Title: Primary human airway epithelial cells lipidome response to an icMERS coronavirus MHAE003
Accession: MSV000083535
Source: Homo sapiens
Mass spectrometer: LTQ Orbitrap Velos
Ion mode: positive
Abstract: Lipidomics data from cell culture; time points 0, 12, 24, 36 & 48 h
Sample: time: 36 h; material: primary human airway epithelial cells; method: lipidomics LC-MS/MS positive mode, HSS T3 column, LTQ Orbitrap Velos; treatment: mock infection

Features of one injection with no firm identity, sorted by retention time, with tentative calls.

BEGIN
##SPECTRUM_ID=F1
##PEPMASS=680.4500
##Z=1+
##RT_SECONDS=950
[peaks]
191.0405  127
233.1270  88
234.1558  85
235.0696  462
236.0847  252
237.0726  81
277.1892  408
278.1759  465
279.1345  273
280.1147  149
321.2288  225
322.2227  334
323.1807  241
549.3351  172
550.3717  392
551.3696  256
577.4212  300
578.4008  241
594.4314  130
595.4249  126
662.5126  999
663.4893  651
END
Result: Ion formula probably C34H64NO12+. What was isolated is the M+2 isotope of that ion. (p = 0.57)

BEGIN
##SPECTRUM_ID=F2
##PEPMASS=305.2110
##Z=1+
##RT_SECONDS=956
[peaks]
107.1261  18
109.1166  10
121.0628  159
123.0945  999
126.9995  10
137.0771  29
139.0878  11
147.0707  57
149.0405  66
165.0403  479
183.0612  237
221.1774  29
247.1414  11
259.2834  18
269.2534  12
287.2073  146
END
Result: The ion is C19H29O3+. This scan alone may not settle the call. Much of the strong signal is not assigned to this ion.

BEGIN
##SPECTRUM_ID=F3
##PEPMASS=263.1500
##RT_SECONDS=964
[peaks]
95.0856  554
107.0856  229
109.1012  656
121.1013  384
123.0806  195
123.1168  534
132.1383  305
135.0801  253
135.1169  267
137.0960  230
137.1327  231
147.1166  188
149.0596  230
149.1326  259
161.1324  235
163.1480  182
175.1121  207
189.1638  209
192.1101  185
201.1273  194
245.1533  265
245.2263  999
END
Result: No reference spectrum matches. No formula scored well. Fragments with one fitting formula: 161.1324 C12H17+, 147.1166 C11H15+, 135.1169 C10H15+, 132.1383 C7H18NO+, 123.1168 C9H15+, 109.1012 C8H13+, 107.0856 C8H11+, 95.0856 C7H11+.

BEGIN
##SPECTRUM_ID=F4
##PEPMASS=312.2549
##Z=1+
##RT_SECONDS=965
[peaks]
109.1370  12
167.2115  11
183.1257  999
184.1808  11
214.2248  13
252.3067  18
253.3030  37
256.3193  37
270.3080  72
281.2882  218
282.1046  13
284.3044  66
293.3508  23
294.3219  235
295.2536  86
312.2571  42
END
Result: Ion formula probably C18H34NO3+. This scan alone may not settle the call. (p = 0.61)

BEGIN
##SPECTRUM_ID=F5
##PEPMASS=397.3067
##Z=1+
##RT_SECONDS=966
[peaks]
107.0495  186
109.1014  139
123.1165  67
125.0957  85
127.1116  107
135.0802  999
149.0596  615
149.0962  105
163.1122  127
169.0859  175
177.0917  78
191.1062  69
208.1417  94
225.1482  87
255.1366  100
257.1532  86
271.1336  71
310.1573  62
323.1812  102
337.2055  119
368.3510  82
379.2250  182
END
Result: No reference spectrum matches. Formula candidates: C22H41N2O4+, score 0.13; C27H41O2+, score 0.10. Fragments with one fitting formula: 163.1122 C11H15O+, 123.1165 C9H15+, 109.1014 C8H13+.

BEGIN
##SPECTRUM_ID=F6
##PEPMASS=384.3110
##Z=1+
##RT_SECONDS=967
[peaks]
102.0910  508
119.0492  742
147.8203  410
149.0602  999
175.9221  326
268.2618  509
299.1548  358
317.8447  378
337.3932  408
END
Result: Ion formula probably C22H42NO4+. (p = 0.74).
Peak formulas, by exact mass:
  102.0910 C5H12NO+
  119.0492 C8H7O+
  149.0602 C9H9O2+
  268.2618 C17H34NO+

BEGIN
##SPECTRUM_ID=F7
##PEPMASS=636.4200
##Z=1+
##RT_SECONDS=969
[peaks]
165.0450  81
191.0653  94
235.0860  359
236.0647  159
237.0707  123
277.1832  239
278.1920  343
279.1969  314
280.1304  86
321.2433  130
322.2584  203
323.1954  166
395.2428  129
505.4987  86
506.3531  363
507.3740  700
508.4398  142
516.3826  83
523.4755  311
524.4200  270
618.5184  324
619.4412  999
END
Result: Ion formula probably C32H60NO11+. What was isolated is the M+2 isotope of that ion.

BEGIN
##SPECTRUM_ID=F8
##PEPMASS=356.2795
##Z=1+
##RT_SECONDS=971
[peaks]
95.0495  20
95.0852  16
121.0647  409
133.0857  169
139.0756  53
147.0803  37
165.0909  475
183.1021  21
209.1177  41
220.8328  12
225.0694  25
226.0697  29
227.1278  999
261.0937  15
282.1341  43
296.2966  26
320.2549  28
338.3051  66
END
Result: [M+NH4]+ of C20H34O4; best candidate, uncertain: CC(C)(C)CC(C)(C)c1ccc(OCCOCCOCCO)cc1. Likely class: Benzene and substituted derivatives. (p = 0.65).
Possible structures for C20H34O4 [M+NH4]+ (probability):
  CC(C)(C)CC(C)(C)c1ccc(OCCOCCOCCO)cc1: 0.65
  CCCCCC(C)(C)c1ccc(OCCOCCOCCO)cc1: 0.06
  something else: 0.29
Peak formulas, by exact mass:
  121.0647 C8H9O+
  139.0756 C8H11O2+
  165.0909 C10H13O2+
  227.1278 C12H19O4+

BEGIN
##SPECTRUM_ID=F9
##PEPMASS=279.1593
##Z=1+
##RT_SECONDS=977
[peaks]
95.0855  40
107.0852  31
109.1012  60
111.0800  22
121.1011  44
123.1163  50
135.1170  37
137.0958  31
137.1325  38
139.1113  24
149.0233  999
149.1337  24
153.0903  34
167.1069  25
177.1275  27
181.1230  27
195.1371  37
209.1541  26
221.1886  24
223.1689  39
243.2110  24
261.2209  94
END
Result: Ion C16H23O4+, likely [M+H]+ of C16H22O4; structure open. Likely class: Benzene and substituted derivatives. (p = 0.92).
Possible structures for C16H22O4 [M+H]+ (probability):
  Dibutyl phthalate, CCCCOC(=O)c1ccccc1C(=O)OCCCC: 0.30
  Diisobutyl phthalate, CC(C)COC(=O)c1ccccc1C(=O)OCC(C)C: 0.07
  MEHP, CCCCC(CC)COC(=O)c1ccccc1C(=O)O: 0.05
  something else: 0.58
Peak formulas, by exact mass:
  95.0855 C7H11+
  109.1012 C8H13+
  121.1011 C9H13+
  123.1163 C9H15+
  149.0233 C8H5O3+

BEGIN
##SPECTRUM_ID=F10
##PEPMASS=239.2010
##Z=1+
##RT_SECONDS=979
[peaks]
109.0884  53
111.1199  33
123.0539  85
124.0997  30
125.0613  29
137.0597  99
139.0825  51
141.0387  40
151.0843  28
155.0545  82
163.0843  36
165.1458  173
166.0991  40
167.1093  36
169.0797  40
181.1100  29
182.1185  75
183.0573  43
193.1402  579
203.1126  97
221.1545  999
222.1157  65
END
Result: Ion formula probably C15H27O2+. This scan alone may not settle the call. Much of the strong signal is not assigned to this ion.

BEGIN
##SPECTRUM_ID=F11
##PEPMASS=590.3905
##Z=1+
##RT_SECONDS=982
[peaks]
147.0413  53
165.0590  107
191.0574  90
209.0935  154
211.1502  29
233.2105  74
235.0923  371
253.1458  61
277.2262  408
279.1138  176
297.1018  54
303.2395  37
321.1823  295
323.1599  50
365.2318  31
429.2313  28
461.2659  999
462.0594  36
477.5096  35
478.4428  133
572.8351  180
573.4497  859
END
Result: The ion is C30H56NO10+. This scan alone may not settle the call. Much of the strong signal is not assigned to this ion.

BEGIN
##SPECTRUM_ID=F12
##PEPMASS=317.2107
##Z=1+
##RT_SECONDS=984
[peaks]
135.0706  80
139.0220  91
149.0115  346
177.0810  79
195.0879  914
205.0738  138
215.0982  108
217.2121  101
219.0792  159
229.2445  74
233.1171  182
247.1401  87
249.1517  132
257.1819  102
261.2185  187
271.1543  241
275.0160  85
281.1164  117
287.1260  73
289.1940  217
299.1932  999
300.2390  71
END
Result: The ion is C20H29O3+. This scan alone may not settle the call. Much of the strong signal is not assigned to this ion.

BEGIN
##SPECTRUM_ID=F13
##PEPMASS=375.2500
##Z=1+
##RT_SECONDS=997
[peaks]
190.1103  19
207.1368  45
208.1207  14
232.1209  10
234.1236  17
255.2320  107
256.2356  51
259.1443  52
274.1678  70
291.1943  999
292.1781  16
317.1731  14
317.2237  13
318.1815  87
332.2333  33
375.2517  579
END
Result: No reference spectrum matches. Formula candidates: C21H36NaO4+, score 0.09.

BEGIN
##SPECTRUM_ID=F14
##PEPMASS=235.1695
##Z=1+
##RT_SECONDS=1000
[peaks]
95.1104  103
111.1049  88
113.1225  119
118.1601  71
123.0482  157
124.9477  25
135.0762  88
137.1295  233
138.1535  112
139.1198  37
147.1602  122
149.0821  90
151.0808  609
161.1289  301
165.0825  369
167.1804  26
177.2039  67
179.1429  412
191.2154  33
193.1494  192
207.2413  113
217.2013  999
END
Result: The ion is C15H23O2+. This scan alone may not settle the call. Much of the strong signal is not assigned to this ion.

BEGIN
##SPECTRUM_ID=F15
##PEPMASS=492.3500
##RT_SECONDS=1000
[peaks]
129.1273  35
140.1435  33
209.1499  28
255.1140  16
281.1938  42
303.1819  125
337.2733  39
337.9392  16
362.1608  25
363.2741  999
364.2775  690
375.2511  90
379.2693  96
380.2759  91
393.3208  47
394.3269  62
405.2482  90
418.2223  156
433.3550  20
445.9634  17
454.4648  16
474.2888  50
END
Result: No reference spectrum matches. Formula candidates: C29H50NO3S+, score 0.26.
